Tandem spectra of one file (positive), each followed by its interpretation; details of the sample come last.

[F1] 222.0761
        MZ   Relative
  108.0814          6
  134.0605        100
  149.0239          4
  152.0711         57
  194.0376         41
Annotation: Peaks explained: 152.0711 C8H10NO2+, 134.0605 C8H8NO+. Likely formula C11H11NO4 ([M+H]+, ion C11H12NO4+). Likely class: Benzene and substituted derivatives. Elutes at 9.8 min.

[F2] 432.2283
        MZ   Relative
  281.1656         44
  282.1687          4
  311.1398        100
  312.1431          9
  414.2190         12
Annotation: Mass differences fit H2O to 414.2190. Fragment formulas: 414.2190 C26H28N3O2+, 311.1398 C18H19N2O3+, 281.1656 C18H21N2O+. Ion formula probably C26H30N3O3+. Elutes at 9.8 min.

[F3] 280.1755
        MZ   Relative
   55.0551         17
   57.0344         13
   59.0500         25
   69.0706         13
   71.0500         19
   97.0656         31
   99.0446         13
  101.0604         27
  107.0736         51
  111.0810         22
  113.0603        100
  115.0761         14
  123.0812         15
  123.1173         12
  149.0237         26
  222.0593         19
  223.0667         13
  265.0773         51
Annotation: Main product ions: 113.0603 C6H9O2+, 101.0604 C5H9O2+, 97.0656 C6H9O+. Ion formula probably C12H26NO6+. Elutes at 9.8 min.

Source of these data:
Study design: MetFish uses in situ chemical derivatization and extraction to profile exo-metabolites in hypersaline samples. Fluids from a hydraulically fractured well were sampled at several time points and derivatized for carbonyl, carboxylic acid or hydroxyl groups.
Run type: blank
Method: hydroxyl derivatization
Project: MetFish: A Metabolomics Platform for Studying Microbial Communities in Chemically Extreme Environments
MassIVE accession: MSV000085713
